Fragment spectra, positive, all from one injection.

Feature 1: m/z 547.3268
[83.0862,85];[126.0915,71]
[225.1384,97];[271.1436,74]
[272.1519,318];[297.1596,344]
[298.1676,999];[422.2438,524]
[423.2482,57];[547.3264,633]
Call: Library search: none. No confident formula. Small ions: 126.0915 C7H12NO+, 83.0862 C6H11+. tR 3.6 min.

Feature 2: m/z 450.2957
[83.0610,36] C4H7N2+;[95.0609,62] C5H7N2+
[110.0716,417] C5H8N3+;[112.0873,41] C5H10N3+
[156.0769,181] C6H10N3O2+;[326.1599,23]
[404.2909,221] C23H38N3O3+ (CH2O2 lost);[431.3353,45]
[432.3406,53];[450.2962,999] C24H40N3O5+ precursor
Call: C24H40N3O5+; most likely C24H39N3O5 as [M+H]+. No structure assigned. Class: Carboxylic acids and derivatives. tR 3.4 min.

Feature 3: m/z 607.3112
[86.0969,142] C5H12N+;[166.0867,155] C9H12NO2+
[180.1019,839] C10H14NO2+;[257.1646,272] C16H21N2O+
[287.1394,116] C16H19N2O3+;[297.1233,204] C17H17N2O3+
[301.1547,999] C17H21N2O3+;[303.1690,255]
[315.1340,111] C17H19N2O4+;[464.2181,348] C26H30N3O5+
Call: C33H43N4O7+; most likely C33H42N4O7 as [M+H]+. No structure assigned. tR 3.5 min.

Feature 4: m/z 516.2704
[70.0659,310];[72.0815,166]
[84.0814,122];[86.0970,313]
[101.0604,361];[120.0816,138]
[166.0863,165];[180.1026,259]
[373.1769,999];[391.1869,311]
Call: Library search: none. Formula candidates: C27H38N3O7+ 0.75. The first would be C27H37N3O7 as [M+H]+. If C27H38N3O7+: fragment formulas: 391.1869 C20H27N2O6+, 373.1769 C20H25N2O5+, 180.1026 C10H14NO2+, 166.0863 C9H12NO2+, 120.0816 C8H10N+, 101.0604 C5H9O2+, 86.0970 C5H12N+, 84.0814 C5H10N+, 72.0815 C4H10N+, 70.0659 C4H8N+. tR 3.3 min.

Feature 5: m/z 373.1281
[176.0821,49];[232.0946,43]
[253.0855,30];[271.0966,129] C16H15O4+
[281.0808,162] C17H13O4+ (C3H8O3 lost);[285.1116,33]
[298.0833,45];[313.1069,825] C18H17O5+ (C2H4O2 lost)
[355.1177,999] C20H19O6+ (H2O lost);[373.1228,32]
Call: C20H21O7+; most likely C20H20O7 as [M+H]+. No structure assigned. tR 3.2 min.

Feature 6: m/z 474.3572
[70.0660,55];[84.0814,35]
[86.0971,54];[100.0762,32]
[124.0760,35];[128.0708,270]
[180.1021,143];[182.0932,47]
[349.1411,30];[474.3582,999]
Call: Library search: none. Formula candidates: C29H48NO4+ 0.73. If C29H48NO4+: assigned ions: 180.1021 C10H14NO2+, 128.0708 C6H10NO2+, 124.0760 C7H10NO+, 100.0762 C5H10NO+, 86.0971 C5H12N+, 84.0814 C5H10N+, 70.0660 C4H8N+. tR 3.3 min.

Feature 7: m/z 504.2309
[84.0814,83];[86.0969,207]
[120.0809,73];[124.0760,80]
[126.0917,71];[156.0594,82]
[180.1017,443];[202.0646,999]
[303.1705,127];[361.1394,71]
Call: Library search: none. No confident formula. Small ions: 126.0917 C7H12NO+, 124.0760 C7H10NO+, 120.0809 C8H10N+, 86.0969 C5H12N+, 84.0814 C5H10N+. Commonly read as 86.0969 (leucine or isoleucine immonium), though other structures fit. tR 3.3 min.

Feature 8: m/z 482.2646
[70.0662,25];[86.0970,51] C5H12N+
[180.1027,31];[285.1599,39]
[299.1752,129] C18H23N2O2+;[343.1654,69] C19H23N2O4+
[357.1815,313] C20H25N2O4+;[358.1888,999] C20H26N2O4+•
[359.1637,27];[482.2660,282] C27H36N3O5+ precursor
Call: Tentative composition C27H36N3O5+. Another ion of the same compound would help confirm this. tR 3.3 min.

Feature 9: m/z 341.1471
[70.0659,65] C4H8N+;[80.0502,69]
[83.0863,52] C6H11+;[84.0812,106] C5H10N+
[86.0968,76] C5H12N+;[120.0809,62] C8H10N+
[126.0916,85] C7H12NO+;[182.0812,67]
[217.0710,405];[341.1469,999] C17H20F3N2O2+ precursor
Call: Tentative composition C17H20F3N2O2+. tR 3.2 min.
Possible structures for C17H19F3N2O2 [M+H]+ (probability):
- 0.39 CCCN1CC(C)(C)C(Oc2ccc(C#N)c(C(F)(F)F)c2)C1=O
- 0.61 other

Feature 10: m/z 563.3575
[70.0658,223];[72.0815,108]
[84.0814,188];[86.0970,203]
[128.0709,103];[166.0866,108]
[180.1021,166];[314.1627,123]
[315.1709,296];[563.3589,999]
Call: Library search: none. No confident formula. Small ions: 128.0709 C6H10NO2+, 86.0970 C5H12N+, 84.0814 C5H10N+, 72.0815 C4H10N+, 70.0658 C4H8N+. Commonly read as 86.0970 (leucine or isoleucine immonium), 84.0814 (lysine or pipecolate immonium), 70.0658 (proline immonium), though other structures fit. tR 3.6 min.

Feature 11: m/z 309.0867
[81.0704,53];[124.0760,105]
[126.0917,79];[206.0840,46]
[263.0818,999] C16H11N2O2+ (CH2O2 lost);[273.1847,49]
[281.0922,463] C16H13N2O3+ (CO lost);[290.2111,114]
[291.2164,52];[309.0870,969] C17H13N2O4+ precursor
Call: [M+H]+ of C17H12N2O4, probably Flazin, O=C(O)c1cc2c([nH]c3ccccc32)c(-c2ccc(CO)o2)n1. tR 3.5 min.
Possible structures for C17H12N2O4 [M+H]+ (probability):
- 0.72 Flazin, O=C(O)c1cc2c([nH]c3ccccc32)c(-c2ccc(CO)o2)n1
- 0.28 other

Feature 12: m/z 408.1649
[70.0658,66];[86.0970,97]
[124.0756,98];[166.0862,72] C9H12NO2+
[170.0602,592] C11H8NO+;[271.0966,65] C16H15O4+
[281.0809,82] C17H13O4+;[313.1071,472] C18H17O5+ (C2H9NO3 lost)
[355.1177,999] C20H19O6+ (2 H2O + NH3 lost);[373.1283,143] C20H21O7+ (H2O + NH3 lost)
Call: Ion formula C20H26NO8+; adduct and structure open. This scan alone may not settle the call. tR 3.2 min.

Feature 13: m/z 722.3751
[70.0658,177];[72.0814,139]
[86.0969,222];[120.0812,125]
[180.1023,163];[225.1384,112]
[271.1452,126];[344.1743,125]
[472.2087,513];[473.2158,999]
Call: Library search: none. No confident formula. Small ions: 120.0812 C8H10N+, 86.0969 C5H12N+, 72.0814 C4H10N+, 70.0658 C4H8N+. Commonly read as 86.0969 (leucine or isoleucine immonium), 70.0658 (proline immonium), though other structures fit. tR 3.3 min.

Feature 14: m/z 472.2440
[124.0758,58] C7H10NO+;[168.0655,53] C8H10NO3+
[180.1019,999] C10H14NO2+;[303.1702,282] C17H23N2O3+
[347.1603,267] C18H23N2O5+;[472.2439,33] C25H34N3O6+ precursor
Call: Tentative composition C25H34N3O6+. This scan alone may not settle the call. tR 3.3 min.

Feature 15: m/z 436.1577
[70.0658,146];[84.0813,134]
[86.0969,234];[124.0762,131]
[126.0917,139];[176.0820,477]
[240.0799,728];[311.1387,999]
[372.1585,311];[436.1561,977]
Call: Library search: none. No confident formula. Small ions: 126.0917 C7H12NO+, 124.0762 C7H10NO+, 86.0969 C5H12N+, 84.0813 C5H10N+, 70.0658 C4H8N+. Commonly read as 86.0969 (leucine or isoleucine immonium), though other structures fit. tR 3.2 min.

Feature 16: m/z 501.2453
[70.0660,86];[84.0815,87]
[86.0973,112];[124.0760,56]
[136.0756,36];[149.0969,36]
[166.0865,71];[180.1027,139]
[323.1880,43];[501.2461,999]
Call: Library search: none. No confident formula. Small ions: 149.0969 C10H13O+, 124.0760 C7H10NO+, 86.0973 C5H12N+, 84.0815 C5H10N+. Commonly read as 86.0973 (leucine or isoleucine immonium), 84.0815 (lysine or pipecolate immonium), though other structures fit. tR 3.5 min.

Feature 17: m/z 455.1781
[83.0861,65] C6H11+;[84.0812,79] C5H10N+
[110.0716,382];[124.0759,83] C7H10NO+
[126.0916,71] C7H12NO+;[156.0769,245]
[180.1020,69] C10H14NO2+;[311.1364,80] C16H20N2NaO3+
[327.1685,99] C17H24N2NaO3+;[455.1780,999] C22H28N2NaO7+ precursor
Call: C22H28N2NaO7+; most likely C22H28N2O7 as [M+Na]+. No structure assigned. This scan alone may not settle the call. tR 3.6 min.

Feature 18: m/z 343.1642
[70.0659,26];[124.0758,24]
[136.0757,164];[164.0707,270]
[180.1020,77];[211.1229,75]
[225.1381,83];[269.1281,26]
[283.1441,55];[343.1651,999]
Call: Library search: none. No confident formula. Precursor loses C2H4O2 to 283.1441, C5H8O4 to 211.1229. Small ions: 136.0757 C8H10NO+, 124.0758 C7H10NO+, 70.0659 C4H8N+. Commonly read as 136.0757 (tyrosine immonium), though other structures fit. tR 3.4 min.

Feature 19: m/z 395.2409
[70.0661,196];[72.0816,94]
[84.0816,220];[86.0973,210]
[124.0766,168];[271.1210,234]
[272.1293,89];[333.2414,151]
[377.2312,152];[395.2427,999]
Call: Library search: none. No confident formula. Precursor loses H2O to 377.2312. Small ions: 124.0766 C7H10NO+, 72.0816 C4H10N+. tR 3.2 min.

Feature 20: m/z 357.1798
[84.0813,100] C5H10N+;[96.0449,509] C5H6NO+
[120.0811,317] C8H10N+;[146.0599,125] C9H8NO+
[166.0866,137] C9H12NO2+;[247.0604,149]
[281.1261,113];[325.1163,230]
[327.1678,138];[357.1798,999] C20H25N2O4+ precursor
Call: C20H25N2O4+; most likely C20H24N2O4 as [M+H]+. No structure assigned. This scan alone may not settle the call. tR 3.3 min.

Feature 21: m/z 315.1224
[105.0702,44] C8H9+;[107.0495,126] C7H7O+
[123.0443,125] C7H7O2+;[133.0650,999] C9H9O+
[145.0650,48] C10H9O+;[149.0597,50] C9H9O2+
[165.0548,84] C9H9O3+;[279.1016,105] C18H15O3+ (2 H2O lost)
[297.1122,178] C18H17O4+ (H2O lost);[315.1239,41] C18H19O5+ precursor
Call: [M+H]+ of C18H18O5; a weak lead is 6-Hydroxyenterolactone, O=C1OCC(Cc2cccc(O)c2)C1Cc1cc(O)ccc1O or something close to it. Class: Furanoid lignans. tR 3.2 min.
Possible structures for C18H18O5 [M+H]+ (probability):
- 0.26 5-Hydroxyenterolactone, O=C1OCC(Cc2cccc(O)c2)C1Cc1cc(O)cc(O)c1
- 0.10 4'-Hydroxyenterolactone, O=C1OCC(Cc2ccc(O)c(O)c2)C1Cc1cccc(O)c1
- 0.08 4-Hydroxyenterolactone, O=C1OCC(Cc2cccc(O)c2)C1Cc1ccc(O)c(O)c1
- 0.04 6'-Hydroxyenterolactone, O=C1OCC(Cc2cc(O)ccc2O)C1Cc1cccc(O)c1
- 0.04 6-Hydroxyenterolactone, O=C1OCC(Cc2cccc(O)c2)C1Cc1cc(O)ccc1O
- 0.48 other

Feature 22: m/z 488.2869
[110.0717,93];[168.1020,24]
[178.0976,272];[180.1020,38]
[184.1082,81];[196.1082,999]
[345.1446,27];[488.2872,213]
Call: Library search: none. Formula candidates: C25H38N5O5+ 0.26. Small ions: 110.0717 C5H8N3+. tR 3.2 min.

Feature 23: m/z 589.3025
[70.0658,273] C4H8N+;[180.1020,183] C10H14NO2+
[271.1443,434] C16H19N2O2+;[297.1599,763] C18H21N2O2+
[406.2123,553] C24H28N3O3+;[420.2278,192] C25H30N3O3+
[421.2362,999] C25H31N3O3+•;[464.2197,201] C26H30N3O5+
[465.2245,140];[589.3016,432] C33H41N4O6+ precursor
Call: C33H41N4O6+; most likely C33H40N4O6 as [M+H]+. No structure assigned. tR 3.3 min.
Possible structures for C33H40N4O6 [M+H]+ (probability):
- 0.15 C=CC1=C(C)C(CC2=NC(=Cc3[nH]c(CC4NC(=O)C(C)=C4CC)c(C)c3CCC(=O)O)C(CCC(=O)O)=C2C)NC1=O
- 0.85 other

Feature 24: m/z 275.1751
[83.0862,103] C6H11+;[105.0703,129] C8H9+
[108.0812,86] C7H10N+;[119.0857,78] C9H11+
[126.0918,101] C7H12NO+;[131.0857,82] C10H11+
[133.1012,116] C10H13+;[147.1171,120] C11H15+
[150.0915,999] C9H12NO+;[275.1738,278] C16H23N2O2+ precursor
Call: Tentative composition C16H23N2O2+. tR 3.3 min.

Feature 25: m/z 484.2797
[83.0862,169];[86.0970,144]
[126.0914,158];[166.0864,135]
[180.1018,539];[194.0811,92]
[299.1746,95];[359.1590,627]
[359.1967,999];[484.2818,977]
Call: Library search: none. Formula candidates: C23H44NNaO6P+ 0.15. Small ions: 126.0914 C7H12NO+, 86.0970 C5H12N+, 83.0862 C6H11+. tR 3.4 min.

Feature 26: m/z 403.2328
[86.0970,151] C5H12N+;[108.0812,194] C7H10N+
[111.0556,130] C5H7N2O+;[124.0758,111] C7H10NO+
[126.0916,124] C7H12NO+;[150.0915,119] C9H12NO+
[168.1019,999] C9H14NO2+;[180.1017,248] C10H14NO2+
[275.1757,119] C16H23N2O2+;[293.1854,359] C16H25N2O3+
Call: Tentative composition C21H31N4O4+. tR 3.3 min.

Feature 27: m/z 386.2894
[60.0452,193] C2H6NO+;[71.0861,161] C5H11+
[99.0810,206] C6H11O+;[100.1125,999] C6H14N+
[124.0758,141] C7H10NO+;[142.1224,213] C8H16NO+
[195.1379,246] C12H19O2+;[233.1534,189]
[236.1656,136];[250.2168,123] C16H28NO+
Call: Tentative composition C21H40NO5+. tR 3.4 min.

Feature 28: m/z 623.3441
[299.1393,130] C17H19N2O3+;[301.1547,76] C17H21N2O3+
[343.1649,181] C19H23N2O4+;[344.1732,96]
[394.2124,82] C23H28N3O3+;[438.2020,69] C24H28N3O5+
[466.2339,999] C26H32N3O5+;[467.2415,223] C26H33N3O5+•
[468.2503,63] C26H34N3O5+;[591.3181,197] C33H43N4O6+ (CH4O lost)
Call: Tentative composition C34H47N4O7+. tR 3.3 min.

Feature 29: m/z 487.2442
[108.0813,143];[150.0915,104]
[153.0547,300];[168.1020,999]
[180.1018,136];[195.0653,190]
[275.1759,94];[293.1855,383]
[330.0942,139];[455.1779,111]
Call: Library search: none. Formula candidates: C26H35N2O7+ 0.21. Small ions: 153.0547 C8H9O3+, 150.0915 C9H12NO+, 108.0813 C7H10N+. tR 3.5 min.

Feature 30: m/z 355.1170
[232.0945,162];[253.0856,54] C16H13O3+
[271.0964,248] C16H15O4+ (C4H4O2 lost);[277.0853,73]
[281.0810,225] C17H13O4+ (C3H6O2 lost);[295.0978,55] C18H15O4+ (C2H4O2 lost)
[309.1131,86] C19H17O4+ (CH2O2 lost);[313.1071,836] C18H17O5+ (C2H2O lost)
[323.1024,68];[355.1181,999] C20H19O6+ precursor
Call: Tentative composition C20H19O6+. tR 3.2 min.

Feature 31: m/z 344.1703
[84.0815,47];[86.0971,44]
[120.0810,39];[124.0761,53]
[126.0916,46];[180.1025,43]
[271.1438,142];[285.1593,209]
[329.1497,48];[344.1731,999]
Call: Tentative composition C16H26NO7+. Possibly formed in the source. tR 3.2 min.

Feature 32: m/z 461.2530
[71.0499,352] C4H7O+;[99.0445,999] C5H7O2+
[119.0857,152] C9H11+;[147.1169,139] C11H15+
[183.1174,192] C14H15+;[187.1486,179] C14H19+
[205.1222,179] C13H17O2+;[229.1582,137]
[247.1692,614] C16H23O2+;[407.2216,261] C26H31O4+ (3 H2O lost)
Call: C26H37O7+; most likely C26H36O7 as [M+H]+. No structure assigned. tR 3.5 min.

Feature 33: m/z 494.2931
[396.3260,299] C27H42NO+ (H2O4S lost);[414.3367,999] C27H44NO2+ (SO3 lost)
[494.2935,176] C27H44NO5S+ precursor
Call: C27H44NO5S+; most likely C27H43NO5S as [M+H]+. No structure assigned. tR 3.5 min.
Possible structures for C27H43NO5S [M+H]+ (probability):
- 0.10 CC1CCC2C(C)C3CCC4C(CC5C4CC(=O)C4CC(OS(=O)(=O)O)CCC45C)C3CN2C1 (in silico)
- 0.03 CC1CCC2C(C)C3CCC4C(CC5C4CC(OS(=O)(=O)O)C4CC(=O)CCC45C)C3CN2C1 (in silico)
- 0.87 other

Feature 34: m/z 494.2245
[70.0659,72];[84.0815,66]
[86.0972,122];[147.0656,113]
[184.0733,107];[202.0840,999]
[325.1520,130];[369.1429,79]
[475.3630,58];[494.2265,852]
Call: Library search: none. Formula candidates: C21H36NO12+ 0.13. Small ions: 147.0656 C6H11O4+, 86.0972 C5H12N+, 84.0815 C5H10N+, 70.0659 C4H8N+. tR 3.3 min.

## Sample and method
Species: Homo sapiens
Instrument: Q Exactive
Material: feces
Clinical group: rheumatoid arthritis
Treatment: anti-inflammatory diet
Extract: methanol-water (1:1)
Time: visit T2
Method: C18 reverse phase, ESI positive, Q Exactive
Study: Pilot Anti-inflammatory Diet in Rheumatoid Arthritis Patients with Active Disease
Keywords: rheumatoid arthritis, diet
MassIVE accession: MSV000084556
